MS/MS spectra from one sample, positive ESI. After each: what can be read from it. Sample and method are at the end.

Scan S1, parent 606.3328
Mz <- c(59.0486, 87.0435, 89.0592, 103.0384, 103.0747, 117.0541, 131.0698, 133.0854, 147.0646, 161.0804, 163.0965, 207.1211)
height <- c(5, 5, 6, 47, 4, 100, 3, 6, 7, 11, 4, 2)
[M+NH4]+ of C25H48O15, probably COC(=O)COCCOCCOCCOCCOCCOCCOCCOCCOCCOCCOCC(=O)O. Retention 4.7 min.
Fragment ions: 161.0804 = C7H13O4+ (piece *CCOCCOCC(=O)OC); 147.0646 = C6H11O4+; 133.0854 = C6H13O3+; 117.0541 = C5H9O3+ (piece *CCOCC(=O)OC); 103.0747 = C5H11O2+; 103.0384 = C4H7O3+; 89.0592 = C4H9O2+; 87.0435 = C4H7O2+; 59.0486 = C3H7O+
Chance of each structure for C25H48O15 [M+NH4]+: COC(=O)COCCOCCOCCOCCOCCOCCOCCOCCOCCOCCOCC(=O)O (71%); not listed (29%)

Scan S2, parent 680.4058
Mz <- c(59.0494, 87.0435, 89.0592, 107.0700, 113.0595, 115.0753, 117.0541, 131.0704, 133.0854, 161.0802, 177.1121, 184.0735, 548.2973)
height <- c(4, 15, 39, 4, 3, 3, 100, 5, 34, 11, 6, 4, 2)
[M+NH4]+ of C29H58O16; best candidate, uncertain: COC(=O)COCCOCCOCCOCCOCCOCCOCCOCCOCCOCCOCCOCCOCCO. Retention 4.9 min.
Fragment ions: 177.1121 = C8H17O4+; 161.0802 = C7H13O4+; 133.0854 = C6H13O3+; 131.0704 = C6H11O3+; 117.0541 = C5H9O3+; 107.0700 = C4H11O3+; 89.0592 = C4H9O2+; 87.0435 = C4H7O2+
Chance of each structure for C29H58O16 [M+NH4]+: COC(=O)COCCOCCOCCOCCOCCOCCOCCOCCOCCOCCOCCOCCOCCO (68%); O=C(O)CCOCCOCCOCCOCCOCCOCCOCCOCCOCCOCCOCCOCCOCCO (3%); not listed (29%)

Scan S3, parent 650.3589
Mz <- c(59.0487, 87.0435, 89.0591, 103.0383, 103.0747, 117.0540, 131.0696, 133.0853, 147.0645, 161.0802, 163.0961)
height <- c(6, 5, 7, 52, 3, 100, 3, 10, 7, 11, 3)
[M+NH4]+ of C27H52O16, probably COC(=O)COCCOCCOCCOCCOCCOCCOCCOCCOCCOCCOCCOCC(=O)O. Retention 4.8 min.
Fragment ions: 161.0802 = C7H13O4+ (piece *CCOCCOCC(=O)OC); 147.0645 = C6H11O4+; 133.0853 = C6H13O3+; 117.0540 = C5H9O3+ (piece *CCOCC(=O)OC); 103.0383 = C4H7O3+; 89.0591 = C4H9O2+; 87.0435 = C4H7O2+; 59.0487 = C3H7O+
Chance of each structure for C27H52O16 [M+NH4]+: COC(=O)COCCOCCOCCOCCOCCOCCOCCOCCOCCOCCOCCOCC(=O)O (71%); not listed (29%)

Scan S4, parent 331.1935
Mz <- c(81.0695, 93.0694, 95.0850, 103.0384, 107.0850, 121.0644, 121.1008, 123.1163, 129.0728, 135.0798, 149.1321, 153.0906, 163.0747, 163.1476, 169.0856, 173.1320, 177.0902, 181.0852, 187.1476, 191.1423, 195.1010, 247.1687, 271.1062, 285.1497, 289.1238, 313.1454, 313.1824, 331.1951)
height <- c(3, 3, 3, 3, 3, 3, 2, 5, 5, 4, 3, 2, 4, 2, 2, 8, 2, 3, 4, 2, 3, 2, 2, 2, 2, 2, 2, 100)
Ranked ion formulas (unconfirmed): C17H31O4S+ 0.59. Top candidate: [M+H]+ of C17H30O4S. Assuming C17H31O4S+: main product ions: 313.1824 C17H29O3S+, 285.1497 C15H25O3S+, 247.1687 C16H23O2+, 195.1010 C11H15O3+, 191.1423 C13H19O+, 187.1476 C14H19+, 181.0852 C10H13O3+, 177.0902 C11H13O2+, 173.1320 C13H17+, 169.0856 C9H13O3+, 163.1476 C12H19+, 163.0747 C10H11O2+, 153.0906 C9H13O2+, 149.1321 C11H17+, 135.0798 C9H11O+, 129.0728 C7H13S+, 123.1163 C9H15+, 121.1008 C9H13+, 121.0644 C8H9O+, 107.0850 C8H11+, 103.0384 C4H7O3+, 95.0850 C7H11+, 93.0694 C7H9+, 81.0695 C6H9+. Neutral losses: H2O to 313.1824, C2H6O to 285.1497. Retention 4.6 min.

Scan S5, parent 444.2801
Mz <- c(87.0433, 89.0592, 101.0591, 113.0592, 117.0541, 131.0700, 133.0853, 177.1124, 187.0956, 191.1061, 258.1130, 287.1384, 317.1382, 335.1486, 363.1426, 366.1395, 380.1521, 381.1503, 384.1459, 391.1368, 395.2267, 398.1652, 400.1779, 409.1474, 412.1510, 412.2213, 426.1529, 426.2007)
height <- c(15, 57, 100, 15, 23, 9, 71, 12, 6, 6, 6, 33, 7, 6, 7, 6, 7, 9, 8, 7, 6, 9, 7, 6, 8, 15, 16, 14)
Ranked ion formulas (unconfirmed): C19H42NO10+ 0.54. Assuming C19H42NO10+: assigned ions: 395.2267 C18H35O9+, 191.1061 C12H15O2+, 187.0956 C9H15O4+, 133.0853 C6H13O3+, 131.0700 C6H11O3+, 117.0541 C5H9O3+, 113.0592 C6H9O2+, 101.0591 C5H9O2+, 89.0592 C4H9O2+, 87.0433 C4H7O2+. Retention 4.7 min.

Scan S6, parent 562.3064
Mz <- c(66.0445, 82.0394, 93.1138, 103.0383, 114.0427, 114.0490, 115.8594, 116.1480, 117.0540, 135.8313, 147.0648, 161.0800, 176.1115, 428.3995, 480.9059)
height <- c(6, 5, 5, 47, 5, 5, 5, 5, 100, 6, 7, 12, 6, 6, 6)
[M+NH4]+ of C23H44O14; best candidate, uncertain: COC(=O)COCCOCCOCCOCCOCCOCCOCCOCCOCCOCC(=O)O. A better scan would help confirm this. Retention 4.6 min.
Fragment ions: 161.0800 = C7H13O4+; 147.0648 = C6H11O4+; 117.0540 = C5H9O3+; 103.0383 = C4H7O3+
Chance of each structure for C23H44O14 [M+NH4]+: COC(=O)COCCOCCOCCOCCOCCOCCOCCOCCOCCOCC(=O)O (57%); not listed (43%)

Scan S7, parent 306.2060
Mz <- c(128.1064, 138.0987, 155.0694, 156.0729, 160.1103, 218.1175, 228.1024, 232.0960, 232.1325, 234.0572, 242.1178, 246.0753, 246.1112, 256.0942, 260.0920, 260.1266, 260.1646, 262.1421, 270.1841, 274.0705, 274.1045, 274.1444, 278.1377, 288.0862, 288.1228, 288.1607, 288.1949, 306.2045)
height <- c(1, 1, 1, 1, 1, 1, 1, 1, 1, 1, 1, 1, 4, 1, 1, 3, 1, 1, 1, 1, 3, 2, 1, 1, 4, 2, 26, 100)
Ion C18H28NO3+, likely [M+H]+ of C18H27NO3; structure open. Retention 4.8 min.
Fragment ions: 306.2045 = C18H28NO3+ (precursor); 288.1949 = C18H26NO2+ loss of H2O; 128.1064 = C7H14NO+
Chance of each structure for C18H27NO3 [M+H]+: Preubetain E, CN1C(CCCCCC(=O)O)CC(O)C1Cc1ccccc1 (10%); CCCCCC(O)C=CCNC(Cc1ccccc1)C(=O)O (3%); CC(CCC(=O)O)C1CCC2C3CCC(=O)NC3=CCC12C (3%); not listed (84%)

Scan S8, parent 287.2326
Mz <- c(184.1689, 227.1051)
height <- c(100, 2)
Tentative composition C15H31N2O3+. Retention 4.8 min.
Fragment ions: 184.1689 = C11H22NO+
Chance of each structure for C15H30N2O3 [M+H]+: carboxymethyl-dimethyl-[3-(octanoylamino)propyl]azanium, CCCCCCCC(=O)NCCC[N+](C)(C)CC(=O)[O-] (49%); not listed (51%)

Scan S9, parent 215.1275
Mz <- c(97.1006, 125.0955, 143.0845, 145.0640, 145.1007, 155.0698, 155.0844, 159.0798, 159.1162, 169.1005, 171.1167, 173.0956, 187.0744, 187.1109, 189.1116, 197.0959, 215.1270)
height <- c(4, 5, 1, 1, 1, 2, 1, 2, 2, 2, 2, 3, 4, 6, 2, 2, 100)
Tentative composition C11H19O4+. Retention 4.8 min.

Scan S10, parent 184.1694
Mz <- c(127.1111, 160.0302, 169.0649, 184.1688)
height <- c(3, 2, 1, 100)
Ion formula C11H22NO+; adduct and structure open. Retention 4.8 min.

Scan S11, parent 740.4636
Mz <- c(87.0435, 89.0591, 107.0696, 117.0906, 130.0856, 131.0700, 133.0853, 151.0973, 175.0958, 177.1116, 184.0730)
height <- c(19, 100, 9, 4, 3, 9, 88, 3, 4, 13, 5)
[M+NH4]+ of C32H66O17, probably HO-PEG16-OH, OCCOCCOCCOCCOCCOCCOCCOCCOCCOCCOCCOCCOCCOCCOCCOCCO. Likely class: Organooxygen compounds. Retention 4.6 min.
Fragment ions: 177.1116 = C8H17O4+ (piece *CCOCCOCCOCCO); 175.0958 = C8H15O4+; 133.0853 = C6H13O3+ (piece *CCOCCOCCO); 131.0700 = C6H11O3+; 107.0696 = C4H11O3+ (piece *OCCOCCO); 89.0591 = C4H9O2+ (piece *CCOCCO); 87.0435 = C4H7O2+
Chance of each structure for C32H66O17 [M+NH4]+: HO-PEG16-OH, OCCOCCOCCOCCOCCOCCOCCOCCOCCOCCOCCOCCOCCOCCOCCOCCO (82%); not listed (18%)

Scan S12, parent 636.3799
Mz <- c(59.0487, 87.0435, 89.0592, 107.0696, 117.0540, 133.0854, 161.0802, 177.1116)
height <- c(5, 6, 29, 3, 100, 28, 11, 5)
[M+NH4]+ of C27H54O15, probably COC(=O)COCCOCCOCCOCCOCCOCCOCCOCCOCCOCCOCCOCCO. Retention 4.8 min.
Fragment ions: 177.1116 = C8H17O4+ (piece *CCOCCOCCOCCO); 161.0802 = C7H13O4+; 133.0854 = C6H13O3+ (piece *CCOCCOCCO); 117.0540 = C5H9O3+; 89.0592 = C4H9O2+ (piece *CCOCCO); 87.0435 = C4H7O2+; 59.0487 = C3H7O+
Chance of each structure for C27H54O15 [M+NH4]+: COC(=O)COCCOCCOCCOCCOCCOCCOCCOCCOCCOCCOCCOCCO (74%); O=C(O)CCOCCOCCOCCOCCOCCOCCOCCOCCOCCOCCOCCOCCO (6%); not listed (20%)

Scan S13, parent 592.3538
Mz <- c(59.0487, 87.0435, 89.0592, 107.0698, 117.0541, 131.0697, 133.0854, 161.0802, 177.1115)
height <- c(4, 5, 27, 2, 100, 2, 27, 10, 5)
[M+NH4]+ of C25H50O14, probably COC(=O)COCCOCCOCCOCCOCCOCCOCCOCCOCCOCCOCCO. Likely class: Carboxylic acids and derivatives. Retention 4.6 min.
Fragment ions: 177.1115 = C8H17O4+ (piece *CCOCCOCCOCCO); 161.0802 = C7H13O4+; 133.0854 = C6H13O3+ (piece *CCOCCOCCO); 117.0541 = C5H9O3+; 89.0592 = C4H9O2+ (piece *CCOCCO); 87.0435 = C4H7O2+; 59.0487 = C3H7O+
Chance of each structure for C25H50O14 [M+NH4]+: COC(=O)COCCOCCOCCOCCOCCOCCOCCOCCOCCOCCOCCO (74%); not listed (26%)

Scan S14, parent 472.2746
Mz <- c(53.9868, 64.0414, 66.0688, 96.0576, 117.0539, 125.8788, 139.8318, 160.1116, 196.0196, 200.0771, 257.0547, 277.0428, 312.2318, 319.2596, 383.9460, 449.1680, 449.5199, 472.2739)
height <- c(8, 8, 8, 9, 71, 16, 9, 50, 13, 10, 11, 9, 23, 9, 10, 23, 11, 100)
Ion formula C20H42NO11+; adduct and structure open. A better scan would help confirm this. Retention 4.7 min.

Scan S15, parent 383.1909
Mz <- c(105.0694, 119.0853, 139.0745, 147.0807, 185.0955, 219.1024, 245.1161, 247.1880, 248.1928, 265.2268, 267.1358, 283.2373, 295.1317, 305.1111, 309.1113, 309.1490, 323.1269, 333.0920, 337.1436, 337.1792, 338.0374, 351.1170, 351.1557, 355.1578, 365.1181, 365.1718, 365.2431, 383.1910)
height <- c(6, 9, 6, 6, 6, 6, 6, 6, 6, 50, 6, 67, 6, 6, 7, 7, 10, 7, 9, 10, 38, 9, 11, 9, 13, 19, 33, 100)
Tentative composition C16H31O10+. A better scan would help confirm this. Retention 4.5 min.

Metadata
Source given for the study: environmental samples
MS platform: LTQ Orbitrap Elite
Sample: setting: pier ocean water; method: LC-MS/MS positive mode, LTQ Orbitrap Elite; material: seawater or river water; latitude and longitude as deposited: 32.58 N, 117.14 W; extract: PPL solid-phase extraction; site: Imperial Beach
Project: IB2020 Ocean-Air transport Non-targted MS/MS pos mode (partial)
